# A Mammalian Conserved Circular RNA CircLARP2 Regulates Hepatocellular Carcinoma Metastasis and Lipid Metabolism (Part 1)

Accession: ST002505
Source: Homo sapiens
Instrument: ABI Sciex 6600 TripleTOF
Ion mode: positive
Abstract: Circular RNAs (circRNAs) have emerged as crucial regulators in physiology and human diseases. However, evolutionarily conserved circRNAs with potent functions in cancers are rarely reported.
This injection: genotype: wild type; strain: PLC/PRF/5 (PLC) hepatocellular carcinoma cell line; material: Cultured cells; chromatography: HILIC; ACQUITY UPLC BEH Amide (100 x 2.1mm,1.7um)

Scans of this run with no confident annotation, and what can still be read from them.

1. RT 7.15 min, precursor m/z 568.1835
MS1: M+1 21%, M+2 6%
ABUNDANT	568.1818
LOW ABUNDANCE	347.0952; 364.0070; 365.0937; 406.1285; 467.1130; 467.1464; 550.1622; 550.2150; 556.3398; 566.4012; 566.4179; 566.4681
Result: Ion formula probably C20H35NNaO16+. Another ion of the same compound would help confirm this.

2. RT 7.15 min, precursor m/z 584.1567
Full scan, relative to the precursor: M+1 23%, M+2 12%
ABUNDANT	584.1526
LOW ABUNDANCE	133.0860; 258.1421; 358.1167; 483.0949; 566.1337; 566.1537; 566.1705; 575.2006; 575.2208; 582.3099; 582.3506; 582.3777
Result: Ion formula probably C20H35KNO16+. Another ion of the same compound would help confirm this.

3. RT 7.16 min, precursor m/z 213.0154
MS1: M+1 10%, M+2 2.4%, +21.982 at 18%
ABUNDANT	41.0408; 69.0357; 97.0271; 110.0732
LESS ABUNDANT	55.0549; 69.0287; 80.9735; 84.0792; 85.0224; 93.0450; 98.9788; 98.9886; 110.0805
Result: Neutral losses: C5H8O4 to 80.9735. Small ions: 55.0549 C4H7+.

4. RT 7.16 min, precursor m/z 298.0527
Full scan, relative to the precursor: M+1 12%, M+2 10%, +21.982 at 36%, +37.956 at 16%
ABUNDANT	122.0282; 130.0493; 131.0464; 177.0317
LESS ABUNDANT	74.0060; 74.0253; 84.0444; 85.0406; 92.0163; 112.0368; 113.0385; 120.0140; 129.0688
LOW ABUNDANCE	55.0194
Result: Likely Cystinylglycine, NC(CSSCC(N)C(=O)NCC(=O)O)C(=O)O or a close isomer (C8H15N3O5S2, [M+H]+). (p = 0.81).
Fragment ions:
74.0060 C2H4NS+
84.0444 C4H6NO+
85.0406 C3H5N2O+
92.0163 C2H6NOS+
122.0282 C3H8NO2S+
130.0493 C5H8NO3+
131.0464 C4H7N2O3+
177.0317 C5H9N2O3S+
Chance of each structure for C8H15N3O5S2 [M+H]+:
Cystinylglycine, NC(CSSCC(N)C(=O)NCC(=O)O)C(=O)O, p=0.81
NCC(=O)NC(CSSCC(N)C(=O)O)C(=O)O, p=0.04
something else, p=0.15

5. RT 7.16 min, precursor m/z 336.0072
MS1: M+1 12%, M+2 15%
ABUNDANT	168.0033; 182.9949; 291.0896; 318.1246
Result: Likely Cystinylglycine, NC(CSSCC(N)C(=O)NCC(=O)O)C(=O)O or a close isomer (C8H15N3O5S2, [M+K]+). Another ion of the same compound would help confirm this. (p = 0.77)

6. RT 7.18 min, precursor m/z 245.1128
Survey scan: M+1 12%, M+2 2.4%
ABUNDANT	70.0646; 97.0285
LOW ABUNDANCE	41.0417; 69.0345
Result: Ion formula probably C10H17N2O5+. Likely class: Carboxylic acids and derivatives. (p = 0.78).
Fragment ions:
69.0345 C4H5O+
70.0646 C4H8N+
97.0285 C5H5O2+
Chance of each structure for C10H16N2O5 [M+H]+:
Prolylglutamic acid, O=C(O)CCC(NC(=O)C1CCCN1)C(=O)O, p=0.12
something else, p=0.88

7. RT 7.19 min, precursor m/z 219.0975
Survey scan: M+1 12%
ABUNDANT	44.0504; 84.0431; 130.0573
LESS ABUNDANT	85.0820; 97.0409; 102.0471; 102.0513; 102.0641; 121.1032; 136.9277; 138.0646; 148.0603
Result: Tentatively CC(NC(=O)CCC(N)C(=O)O)C(=O)O (C8H14N2O5, [M+H]+). This spectrum alone may not be enough to confirm it. (p = 0.51).
Fragment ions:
44.0504 C2H6N+
84.0431 C4H6NO+
97.0409 C4H5N2O+
148.0603 C5H10NO4+
Chance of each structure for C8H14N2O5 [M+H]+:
CC(NC(=O)CCC(N)C(=O)O)C(=O)O, p=0.51
something else, p=0.49

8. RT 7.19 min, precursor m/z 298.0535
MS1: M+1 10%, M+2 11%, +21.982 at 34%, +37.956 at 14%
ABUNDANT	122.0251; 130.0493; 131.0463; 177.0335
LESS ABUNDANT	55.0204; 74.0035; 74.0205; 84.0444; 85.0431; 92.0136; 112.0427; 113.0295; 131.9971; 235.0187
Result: Likely Cystinylglycine, NC(CSSCC(N)C(=O)NCC(=O)O)C(=O)O or a close isomer (C8H15N3O5S2, [M+H]+). (p = 0.82).
Fragment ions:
84.0444 C4H6NO+
130.0493 C5H8NO3+
131.0463 C4H7N2O3+
177.0335 C5H9N2O3S+
235.0187 C7H11N2O3S2+
Chance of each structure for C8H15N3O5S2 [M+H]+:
Cystinylglycine, NC(CSSCC(N)C(=O)NCC(=O)O)C(=O)O, p=0.82
NCC(=O)NC(CSSCC(N)C(=O)O)C(=O)O, p=0.04
something else, p=0.14

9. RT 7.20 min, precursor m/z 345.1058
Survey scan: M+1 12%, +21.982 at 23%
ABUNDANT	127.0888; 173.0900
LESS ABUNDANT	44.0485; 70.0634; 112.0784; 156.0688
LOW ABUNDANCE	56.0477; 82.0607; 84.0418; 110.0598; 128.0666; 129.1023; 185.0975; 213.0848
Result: Ion formula probably C10H22N2O9P+. This scan alone may not settle the call. Much of the strong signal is not assigned to this ion.

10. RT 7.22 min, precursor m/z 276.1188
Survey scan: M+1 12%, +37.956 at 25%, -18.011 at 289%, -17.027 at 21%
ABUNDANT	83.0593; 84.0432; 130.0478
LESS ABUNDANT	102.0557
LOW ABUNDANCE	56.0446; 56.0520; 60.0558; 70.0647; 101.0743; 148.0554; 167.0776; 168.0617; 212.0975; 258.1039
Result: [M+H]+ of C10H17N3O6; a weak lead is gamma-Glutamylglutamine, NC(=O)CCC(NC(=O)CCC(N)C(=O)O)C(=O)O or something close to it. This scan alone may not settle the call. (p = 0.55).
Fragment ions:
70.0647 C4H8N+
83.0593 C4H7N2+
84.0432 C4H6NO+
102.0557 C4H8NO2+
168.0617 C3H10N3O5+
Chance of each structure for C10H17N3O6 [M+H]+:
gamma-Glutamylglutamine, NC(=O)CCC(NC(=O)CCC(N)C(=O)O)C(=O)O, p=0.13
Gln-Glu, NC(=O)CCC(N)C(=O)NC(CCC(=O)O)C(=O)O, p=0.12
Glu-Gln, NC(=O)CCC(NC(=O)C(N)CCC(=O)O)C(=O)O, p=0.03
something else, p=0.72

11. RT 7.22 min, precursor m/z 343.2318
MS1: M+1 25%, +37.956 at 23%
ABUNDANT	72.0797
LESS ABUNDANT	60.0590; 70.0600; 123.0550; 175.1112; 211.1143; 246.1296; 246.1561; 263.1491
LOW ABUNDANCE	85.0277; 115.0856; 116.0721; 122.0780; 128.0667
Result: Small ions: 115.0856 C5H11N2O+, 72.0797 C4H10N+.

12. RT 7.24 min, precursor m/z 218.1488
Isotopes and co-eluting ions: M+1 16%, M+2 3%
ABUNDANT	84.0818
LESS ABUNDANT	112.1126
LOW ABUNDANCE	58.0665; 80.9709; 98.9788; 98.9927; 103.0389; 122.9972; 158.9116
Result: Ion formula probably C9H20N3O3+. (p = 0.73).
Fragment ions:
84.0818 C5H10N+
103.0389 C4H7O3+
112.1126 C7H14N+

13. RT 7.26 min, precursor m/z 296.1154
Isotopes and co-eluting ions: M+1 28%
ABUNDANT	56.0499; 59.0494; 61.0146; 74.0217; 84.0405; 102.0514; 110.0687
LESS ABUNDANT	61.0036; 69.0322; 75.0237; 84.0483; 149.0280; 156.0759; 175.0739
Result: Small ions: 59.0494 C3H7O+, 56.0499 C3H6N+.

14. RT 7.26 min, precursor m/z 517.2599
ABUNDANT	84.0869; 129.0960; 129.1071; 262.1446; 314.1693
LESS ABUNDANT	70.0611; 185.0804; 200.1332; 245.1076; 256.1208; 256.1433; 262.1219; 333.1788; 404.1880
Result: Not annotated.

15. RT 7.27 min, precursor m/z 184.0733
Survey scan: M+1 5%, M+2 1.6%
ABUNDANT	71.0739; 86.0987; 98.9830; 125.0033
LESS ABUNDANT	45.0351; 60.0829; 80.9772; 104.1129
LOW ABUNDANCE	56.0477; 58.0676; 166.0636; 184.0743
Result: The ion is C5H15NO4P+. This scan alone may not settle the call. Much of the strong signal is not assigned to this ion.
